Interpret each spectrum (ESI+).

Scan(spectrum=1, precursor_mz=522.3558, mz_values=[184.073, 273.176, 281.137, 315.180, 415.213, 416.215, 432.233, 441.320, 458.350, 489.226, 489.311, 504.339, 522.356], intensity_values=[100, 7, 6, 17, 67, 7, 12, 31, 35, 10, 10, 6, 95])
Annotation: Composition C26H53NO7P+; not identified further. Observed at 1.5 min.

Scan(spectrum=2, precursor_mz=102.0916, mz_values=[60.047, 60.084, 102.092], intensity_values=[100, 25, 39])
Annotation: Tentative composition C5H12NO+. Some main peaks are unassigned, so the spectrum may be mixed. Observed at 1.3 min.

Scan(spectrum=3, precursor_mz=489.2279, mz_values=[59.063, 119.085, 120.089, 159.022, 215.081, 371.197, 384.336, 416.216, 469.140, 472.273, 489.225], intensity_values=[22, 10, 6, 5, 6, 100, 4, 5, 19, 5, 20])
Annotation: Tentative composition C30H33O6+. May be an in-source fragment. Observed at 1.3 min.

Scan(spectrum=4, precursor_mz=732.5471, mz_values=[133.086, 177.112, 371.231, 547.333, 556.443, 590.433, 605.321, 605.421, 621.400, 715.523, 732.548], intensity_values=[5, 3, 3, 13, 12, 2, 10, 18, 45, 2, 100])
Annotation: Tentative composition C36H78NO13+. Observed at 1.5 min.

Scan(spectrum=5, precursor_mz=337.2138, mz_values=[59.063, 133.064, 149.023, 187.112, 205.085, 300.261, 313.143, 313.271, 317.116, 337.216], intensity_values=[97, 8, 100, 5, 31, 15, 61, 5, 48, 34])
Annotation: Composition C18H34KO3+; not identified further. This ion alone may not settle the call. Some main peaks are unassigned, so the spectrum may be mixed. Observed at 1.1 min.

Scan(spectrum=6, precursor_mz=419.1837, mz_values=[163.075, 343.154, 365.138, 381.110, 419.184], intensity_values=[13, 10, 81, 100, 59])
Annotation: C24H28NaO5+; most likely C24H28O5 as [M+Na]+. No structure assigned. This ion alone may not settle the call. Observed at 0.9 min.
Fragment ions: m/z 163.075 C10H11O2+ | m/z 419.184 precursor

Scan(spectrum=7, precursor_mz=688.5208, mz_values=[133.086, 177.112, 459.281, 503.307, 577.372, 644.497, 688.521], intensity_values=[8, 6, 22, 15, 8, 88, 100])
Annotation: Tentative composition C34H74NO12+. A better scan would help confirm this. Observed at 1.6 min.

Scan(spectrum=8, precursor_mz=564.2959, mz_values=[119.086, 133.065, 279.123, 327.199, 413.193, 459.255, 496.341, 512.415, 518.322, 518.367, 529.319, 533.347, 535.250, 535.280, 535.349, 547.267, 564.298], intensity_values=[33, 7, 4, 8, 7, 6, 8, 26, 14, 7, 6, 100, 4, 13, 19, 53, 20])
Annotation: Neutral losses: NH3 to 547.267. Low-mass fragments fit 119.086 C9H11+. Formula: undetermined. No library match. Observed at 1.6 min.

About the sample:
Species: Mus musculus
Genotype: wild type
Material: retinal tissue
Time: 1 year old
Project: Metabolomics Workbench ST000682 - GNPS - Retinal tissue knockout to study efflux of cholesterol (AGCA1/G1 double KO - TY and LysM cre) - part II
Keywords: Metabolomics Workbench, ST000682, MS analysis
